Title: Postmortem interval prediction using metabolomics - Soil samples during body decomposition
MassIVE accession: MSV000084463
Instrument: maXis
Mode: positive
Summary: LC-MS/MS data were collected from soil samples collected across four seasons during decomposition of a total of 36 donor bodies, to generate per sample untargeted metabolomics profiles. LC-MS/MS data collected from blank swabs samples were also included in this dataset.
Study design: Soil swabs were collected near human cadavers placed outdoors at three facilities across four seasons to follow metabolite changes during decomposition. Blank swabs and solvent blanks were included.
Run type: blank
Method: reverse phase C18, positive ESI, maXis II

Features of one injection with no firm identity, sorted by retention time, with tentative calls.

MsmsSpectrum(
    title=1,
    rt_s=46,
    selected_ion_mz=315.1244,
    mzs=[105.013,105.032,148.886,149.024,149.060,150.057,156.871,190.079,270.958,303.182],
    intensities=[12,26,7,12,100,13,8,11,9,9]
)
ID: [M+H]+ of C18H18O5, probably Diethylene glycol dibenzoate, O=C(OCCOCCOC(=O)c1ccccc1)c1ccccc1. A better scan would help confirm this. Confidence 0.78.
Peak assignments: 105.032 C7H5O+ benzoyl; 149.024 C8H5O3+ (C10H14O2 lost); 149.060 C9H9O2+ (C9H10O3 lost)
Possible structures for C18H18O5 [M+H]+ (probability): Diethylene glycol dibenzoate, O=C(OCCOCCOC(=O)c1ccccc1)c1ccccc1, p=78%; none of these, p=22%

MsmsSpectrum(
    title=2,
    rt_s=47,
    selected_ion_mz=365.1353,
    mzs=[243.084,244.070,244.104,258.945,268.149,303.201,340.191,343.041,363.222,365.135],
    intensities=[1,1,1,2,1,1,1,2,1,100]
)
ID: Best ion formula, uncertain: C20H22NaO5+. Another ion of the same compound would help confirm this.

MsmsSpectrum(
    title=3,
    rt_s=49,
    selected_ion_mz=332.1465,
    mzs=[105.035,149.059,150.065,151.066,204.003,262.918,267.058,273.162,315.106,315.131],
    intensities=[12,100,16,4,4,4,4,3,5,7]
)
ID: The ion is C18H22NO5+. A better scan would help confirm this. Confidence 0.94.
Peak assignments: 149.059 C9H9O2+ (C9H13NO3 lost)
Possible structures for C18H18O5 [M+NH4]+ (probability): Diethylene glycol dibenzoate, O=C(OCCOCCOC(=O)c1ccccc1)c1ccccc1, p=30%; none of these, p=70%

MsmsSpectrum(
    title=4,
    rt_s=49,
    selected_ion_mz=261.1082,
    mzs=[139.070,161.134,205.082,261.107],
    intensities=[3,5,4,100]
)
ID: Likely formula C13H18O4 ([M+Na]+, ion C13H18NaO4+). Class: Benzene and substituted derivatives. Another ion of the same compound would help confirm this. Confidence 0.90.
Peak assignments: 205.082 C10H14NaO3+ (C3H4O lost); 261.107 C13H18NaO4+ (precursor)

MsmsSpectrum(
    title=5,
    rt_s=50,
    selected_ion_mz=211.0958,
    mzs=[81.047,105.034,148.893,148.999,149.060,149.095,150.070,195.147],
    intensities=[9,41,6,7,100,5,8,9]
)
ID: [M+H]+ of C11H14O4, probably 2-(2-Hydroxyethoxy)ethyl benzoate, O=C(OCCOCCO)c1ccccc1. A better scan would help confirm this. Confidence 0.77.
Peak assignments: 105.034 C7H5O+ benzoyl; 149.060 C9H9O2+ (C2H6O2 lost); 149.095 C10H13O+ (CH2O3 lost)
Possible structures for C11H14O4 [M+H]+ (probability): 2-(2-Hydroxyethoxy)ethyl benzoate, O=C(OCCOCCO)c1ccccc1, p=77%; none of these, p=23%

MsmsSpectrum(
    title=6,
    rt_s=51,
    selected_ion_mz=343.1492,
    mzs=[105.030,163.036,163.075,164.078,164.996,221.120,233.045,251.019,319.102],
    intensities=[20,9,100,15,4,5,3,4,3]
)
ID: [M+H]+ of C20H22O5, probably Di(propylene glycol) dibenzoate, CC(COCC(C)OC(=O)c1ccccc1)OC(=O)c1ccccc1. A better scan would help confirm this. Confidence 0.75.
Peak assignments: 163.075 C10H11O2+ (C10H12O3 lost)
Possible structures for C20H22O5 [M+H]+ (probability): Di(propylene glycol) dibenzoate, CC(COCC(C)OC(=O)c1ccccc1)OC(=O)c1ccccc1, p=75%; 3-(3-benzoyloxypropoxy)propyl benzoate, O=C(OCCCOCCCOC(=O)c1ccccc1)c1ccccc1, p=6%; 2-(2-benzoyloxypropoxy)propyl benzoate, CC(COC(=O)c1ccccc1)OCC(C)OC(=O)c1ccccc1, p=5%; none of these, p=14%

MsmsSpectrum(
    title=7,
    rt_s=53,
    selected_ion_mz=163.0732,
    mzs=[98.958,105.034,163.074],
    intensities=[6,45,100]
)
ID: Best ion formula, uncertain: C10H11O2+. A better scan would help confirm this. Confidence 0.80.
Peak assignments: 105.034 C7H5O+ (C3H6O lost); 163.074 C10H11O2+ (precursor)
Possible structures (probability): Allyl benzoate, C=CCOC(=O)c1ccccc1 as [M+H]+, p=27%; Benzoylacetone, CC(=O)CC(=O)c1ccccc1 as [M+H]+, p=8%; 3-hydroxypropyl benzoate, O=C(OCCCO)c1ccccc1 as [M+H-H2O]+, p=4%; none of these, p=61%

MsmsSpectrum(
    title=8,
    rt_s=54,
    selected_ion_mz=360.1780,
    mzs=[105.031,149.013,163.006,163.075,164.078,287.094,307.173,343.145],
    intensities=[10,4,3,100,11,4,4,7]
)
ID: The ion is C20H26NO5+. A better scan would help confirm this. Confidence 0.90.
Peak assignments: 163.075 C10H11O2+ (C10H15NO3 lost)

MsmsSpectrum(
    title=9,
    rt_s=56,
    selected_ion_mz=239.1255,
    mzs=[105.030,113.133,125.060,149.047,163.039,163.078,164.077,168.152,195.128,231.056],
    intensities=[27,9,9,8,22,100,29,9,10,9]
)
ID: The ion is C13H19O4+. A better scan would help confirm this. Much of the strong signal is not assigned to this ion.

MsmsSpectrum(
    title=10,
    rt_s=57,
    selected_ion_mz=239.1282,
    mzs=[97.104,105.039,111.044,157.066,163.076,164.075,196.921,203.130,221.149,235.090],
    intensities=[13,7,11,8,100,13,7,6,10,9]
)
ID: Likely formula C13H18O4 ([M+H]+, ion C13H19O4+). Class: Benzene and substituted derivatives. A better scan would help confirm this. Confidence 0.89.
Peak assignments: 111.044 C6H7O2+ (C7H12O2 lost); 157.066 C11H9O+ (C2H10O3 lost); 163.076 C10H11O2+ (C3H8O2 lost)

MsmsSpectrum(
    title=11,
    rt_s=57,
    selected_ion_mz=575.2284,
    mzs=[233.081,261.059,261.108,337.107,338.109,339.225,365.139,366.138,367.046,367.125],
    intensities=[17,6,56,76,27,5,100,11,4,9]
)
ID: Likely formula C31H36O9 ([M+Na]+, ion C31H36NaO9+). Confidence 0.78.
Peak assignments: 261.108 C13H18NaO4+

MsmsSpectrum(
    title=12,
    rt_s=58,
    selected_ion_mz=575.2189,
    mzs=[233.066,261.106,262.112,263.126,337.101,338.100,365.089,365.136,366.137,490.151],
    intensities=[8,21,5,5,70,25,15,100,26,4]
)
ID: Likely formula C31H36O9 ([M+Na]+, ion C31H36NaO9+). Confidence 0.77.
Peak assignments: 233.066 C9H13O7+; 337.101 C18H18NaO5+; 365.089 C17H17O9+

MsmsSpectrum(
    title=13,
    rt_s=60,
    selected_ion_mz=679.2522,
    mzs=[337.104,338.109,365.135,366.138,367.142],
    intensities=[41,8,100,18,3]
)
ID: Formula candidates: C33H43O15+ 0.14; C28H43N2O17+ 0.08. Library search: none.

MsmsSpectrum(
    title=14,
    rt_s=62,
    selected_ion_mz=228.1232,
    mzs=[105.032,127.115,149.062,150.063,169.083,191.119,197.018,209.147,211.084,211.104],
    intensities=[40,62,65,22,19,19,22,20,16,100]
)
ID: The ion is C11H18NO4+. Another ion of the same compound would help confirm this. Much of the strong signal is not assigned to this ion.

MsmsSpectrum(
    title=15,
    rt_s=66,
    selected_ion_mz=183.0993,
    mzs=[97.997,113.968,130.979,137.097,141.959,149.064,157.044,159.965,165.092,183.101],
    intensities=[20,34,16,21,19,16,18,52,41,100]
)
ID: Reads as inorganic or metal-containing ion. A better scan would help confirm this. Confidence 0.76.

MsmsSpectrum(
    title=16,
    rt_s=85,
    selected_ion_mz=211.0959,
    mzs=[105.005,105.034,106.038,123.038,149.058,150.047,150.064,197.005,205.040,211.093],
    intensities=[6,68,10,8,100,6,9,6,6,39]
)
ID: [M+H]+ of C11H14O4, probably 2-(2-Hydroxyethoxy)ethyl benzoate, O=C(OCCOCCO)c1ccccc1. A better scan would help confirm this. Confidence 0.77.
Peak assignments: 105.034 C7H5O+ benzoyl; 149.058 C9H9O2+ (C2H6O2 lost)
Possible structures for C11H14O4 [M+H]+ (probability): 2-(2-Hydroxyethoxy)ethyl benzoate, O=C(OCCOCCO)c1ccccc1, p=77%; none of these, p=23%

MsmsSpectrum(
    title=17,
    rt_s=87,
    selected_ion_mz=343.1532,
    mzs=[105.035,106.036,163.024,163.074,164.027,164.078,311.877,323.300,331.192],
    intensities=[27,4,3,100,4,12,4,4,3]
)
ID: Tentatively Di(propylene glycol) dibenzoate, CC(COCC(C)OC(=O)c1ccccc1)OC(=O)c1ccccc1 (C20H22O5, [M+H]+). Class: Benzene and substituted derivatives. A better scan would help confirm this. Confidence 0.53.
Peak assignments: 105.035 C7H5O+; 163.074 C10H11O2+ (C10H12O3 lost)
Possible structures for C20H22O5 [M+H]+ (probability): Di(propylene glycol) dibenzoate, CC(COCC(C)OC(=O)c1ccccc1)OC(=O)c1ccccc1, p=53%; 2-(2-benzoyloxypropoxy)propyl benzoate, CC(COC(=O)c1ccccc1)OCC(C)OC(=O)c1ccccc1, p=18%; 3-(3-benzoyloxypropoxy)propyl benzoate, O=C(OCCCOCCCOC(=O)c1ccccc1)c1ccccc1, p=6%; 2-(1-benzoyloxypropan-2-yloxy)propyl benzoate, CC(COC(=O)c1ccccc1)OC(C)COC(=O)c1ccccc1, p=6%; none of these, p=17%

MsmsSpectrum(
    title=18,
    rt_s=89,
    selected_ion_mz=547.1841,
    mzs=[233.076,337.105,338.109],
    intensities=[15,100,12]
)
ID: Formula candidates: C25H31N4O8S+ 0.10. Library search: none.

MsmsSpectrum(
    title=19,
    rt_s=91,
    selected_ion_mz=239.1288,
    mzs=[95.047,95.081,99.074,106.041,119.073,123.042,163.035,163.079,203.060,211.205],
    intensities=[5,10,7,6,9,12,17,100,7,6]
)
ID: The ion is C13H19O4+. A better scan would help confirm this. Much of the strong signal is not assigned to this ion.

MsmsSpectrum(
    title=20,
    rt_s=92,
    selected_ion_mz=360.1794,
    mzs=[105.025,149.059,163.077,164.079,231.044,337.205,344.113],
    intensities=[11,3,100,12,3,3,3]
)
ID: Likely Di(propylene glycol) dibenzoate, CC(COCC(C)OC(=O)c1ccccc1)OC(=O)c1ccccc1 or a close isomer (C20H22O5, [M+NH4]+). Confidence 0.77.
Peak assignments: 163.077 C10H11O2+ (C10H15NO3 lost)
Possible structures for C20H22O5 [M+NH4]+ (probability): Di(propylene glycol) dibenzoate, CC(COCC(C)OC(=O)c1ccccc1)OC(=O)c1ccccc1, p=45%; 2-(2-benzoyloxypropoxy)propyl benzoate, CC(COC(=O)c1ccccc1)OCC(C)OC(=O)c1ccccc1, p=19%; 2-(1-benzoyloxypropan-2-yloxy)propyl benzoate, CC(COC(=O)c1ccccc1)OC(C)COC(=O)c1ccccc1, p=9%; 3-(3-benzoyloxypropoxy)propyl benzoate, O=C(OCCCOCCCOC(=O)c1ccccc1)c1ccccc1, p=6%; none of these, p=21%

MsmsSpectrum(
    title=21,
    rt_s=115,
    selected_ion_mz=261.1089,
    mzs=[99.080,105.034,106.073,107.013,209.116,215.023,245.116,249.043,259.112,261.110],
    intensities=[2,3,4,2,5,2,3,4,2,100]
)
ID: The ion is C13H18NaO4+. Another ion of the same compound would help confirm this.

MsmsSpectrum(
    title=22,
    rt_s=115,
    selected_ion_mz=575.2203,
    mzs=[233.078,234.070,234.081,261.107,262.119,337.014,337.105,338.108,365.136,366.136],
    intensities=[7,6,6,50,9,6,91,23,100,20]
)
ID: Likely formula C31H36O9 ([M+Na]+, ion C31H36NaO9+). Confidence 0.77.
Peak assignments: 233.078 C11H14NaO4+; 261.107 C13H18NaO4+

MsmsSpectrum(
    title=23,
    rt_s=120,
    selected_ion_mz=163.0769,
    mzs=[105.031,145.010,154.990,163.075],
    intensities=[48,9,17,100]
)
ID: The ion is C10H11O2+. A better scan would help confirm this.

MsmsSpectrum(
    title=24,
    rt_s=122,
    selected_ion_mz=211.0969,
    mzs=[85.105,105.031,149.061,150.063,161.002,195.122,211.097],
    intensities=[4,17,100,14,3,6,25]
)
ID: [M+H]+ of C11H14O4, probably 2-(2-Hydroxyethoxy)ethyl benzoate, O=C(OCCOCCO)c1ccccc1. A better scan would help confirm this. Confidence 0.75.
Peak assignments: 149.061 C9H9O2+ (C2H6O2 lost); 211.097 C11H15O4+ (precursor)
Possible structures for C11H14O4 [M+H]+ (probability): 2-(2-Hydroxyethoxy)ethyl benzoate, O=C(OCCOCCO)c1ccccc1, p=75%; none of these, p=25%

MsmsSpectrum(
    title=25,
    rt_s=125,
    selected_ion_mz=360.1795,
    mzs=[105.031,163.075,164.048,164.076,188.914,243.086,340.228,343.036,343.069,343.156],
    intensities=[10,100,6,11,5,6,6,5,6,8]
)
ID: Likely Di(propylene glycol) dibenzoate, CC(COCC(C)OC(=O)c1ccccc1)OC(=O)c1ccccc1 or a close isomer (C20H22O5, [M+NH4]+). Class: Benzene and substituted derivatives. A better scan would help confirm this. Confidence 0.79.
Peak assignments: 163.075 C10H11O2+ (C10H15NO3 lost); 343.156 C20H23O5+ (NH3 lost)
Possible structures for C20H22O5 [M+NH4]+ (probability): Di(propylene glycol) dibenzoate, CC(COCC(C)OC(=O)c1ccccc1)OC(=O)c1ccccc1, p=46%; 2-(2-benzoyloxypropoxy)propyl benzoate, CC(COC(=O)c1ccccc1)OCC(C)OC(=O)c1ccccc1, p=19%; 2-(1-benzoyloxypropan-2-yloxy)propyl benzoate, CC(COC(=O)c1ccccc1)OC(C)COC(=O)c1ccccc1, p=9%; 3-(3-benzoyloxypropoxy)propyl benzoate, O=C(OCCCOCCCOC(=O)c1ccccc1)c1ccccc1, p=8%; none of these, p=18%

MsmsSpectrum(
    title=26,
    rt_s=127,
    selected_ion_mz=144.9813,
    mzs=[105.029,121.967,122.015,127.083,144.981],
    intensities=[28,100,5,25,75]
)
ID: The ion is C5H2N2NaS+. A better scan would help confirm this. Much of the strong signal is not assigned to this ion.

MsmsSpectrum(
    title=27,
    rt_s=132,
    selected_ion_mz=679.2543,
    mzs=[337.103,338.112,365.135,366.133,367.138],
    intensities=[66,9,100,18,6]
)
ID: Formula candidates: C33H43O15+ 0.33. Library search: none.

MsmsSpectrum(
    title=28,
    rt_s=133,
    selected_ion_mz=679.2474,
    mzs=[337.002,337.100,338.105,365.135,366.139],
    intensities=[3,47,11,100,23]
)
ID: Formula candidates: C29H43O18+ 0.12. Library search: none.

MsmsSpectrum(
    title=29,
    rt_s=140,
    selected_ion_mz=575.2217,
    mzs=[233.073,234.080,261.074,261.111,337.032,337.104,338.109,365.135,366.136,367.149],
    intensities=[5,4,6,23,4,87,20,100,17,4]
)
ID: Likely formula C31H36O9 ([M+Na]+, ion C31H36NaO9+). Confidence 0.78.

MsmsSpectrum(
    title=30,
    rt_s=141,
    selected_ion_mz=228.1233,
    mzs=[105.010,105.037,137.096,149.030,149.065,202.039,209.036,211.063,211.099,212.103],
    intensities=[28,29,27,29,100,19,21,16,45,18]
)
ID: Best ion formula, uncertain: C11H18NO4+. Another ion of the same compound would help confirm this. Much of the strong signal is not assigned to this ion.

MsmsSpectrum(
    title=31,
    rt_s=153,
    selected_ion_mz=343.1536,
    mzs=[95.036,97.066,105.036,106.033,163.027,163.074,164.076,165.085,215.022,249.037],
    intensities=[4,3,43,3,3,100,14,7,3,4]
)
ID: Likely Di(propylene glycol) dibenzoate, CC(COCC(C)OC(=O)c1ccccc1)OC(=O)c1ccccc1 or a close isomer (C20H22O5, [M+H]+). A better scan would help confirm this. Confidence 0.70.
Peak assignments: 163.074 C10H11O2+ (C10H12O3 lost)
Possible structures for C20H22O5 [M+H]+ (probability): Di(propylene glycol) dibenzoate, CC(COCC(C)OC(=O)c1ccccc1)OC(=O)c1ccccc1, p=42%; 2-(2-benzoyloxypropoxy)propyl benzoate, CC(COC(=O)c1ccccc1)OCC(C)OC(=O)c1ccccc1, p=7%; 3-(3-benzoyloxypropoxy)propyl benzoate, O=C(OCCCOCCCOC(=O)c1ccccc1)c1ccccc1, p=5%; none of these, p=46%

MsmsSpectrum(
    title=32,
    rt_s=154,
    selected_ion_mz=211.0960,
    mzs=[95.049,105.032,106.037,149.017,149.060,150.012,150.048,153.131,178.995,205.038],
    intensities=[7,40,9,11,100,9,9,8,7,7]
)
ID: Likely formula C11H14O4 ([M+H]+, ion C11H15O4+). Confidence 0.73.
Peak assignments: 95.049 C6H7O+ (C5H8O3 lost); 105.032 C7H5O+ (C4H10O3 lost); 149.060 C9H9O2+ (C2H6O2 lost)
Possible structures for C11H14O4 [M+H]+ (probability): 2-(2-Hydroxyethoxy)ethyl benzoate, O=C(OCCOCCO)c1ccccc1, p=46%; 2-(methoxymethoxy)ethyl benzoate, COCOCCOC(=O)c1ccccc1, p=13%; none of these, p=41%

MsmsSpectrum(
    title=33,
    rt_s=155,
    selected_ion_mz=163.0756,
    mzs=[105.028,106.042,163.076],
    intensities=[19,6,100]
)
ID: Best ion formula, uncertain: C10H11O2+. A better scan would help confirm this.

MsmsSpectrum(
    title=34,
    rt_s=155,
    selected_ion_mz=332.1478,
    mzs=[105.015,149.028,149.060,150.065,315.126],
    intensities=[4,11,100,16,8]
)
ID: Likely formula C18H18O5 ([M+NH4]+, ion C18H22NO5+). A better scan would help confirm this. Confidence 0.71.
Peak assignments: 149.060 C9H9O2+ (C9H13NO3 lost); 315.126 C18H19O5+ (NH3 lost)
Possible structures for C18H18O5 [M+NH4]+ (probability): Diethylene glycol dibenzoate, O=C(OCCOCCOC(=O)c1ccccc1)c1ccccc1, p=32%; none of these, p=68%
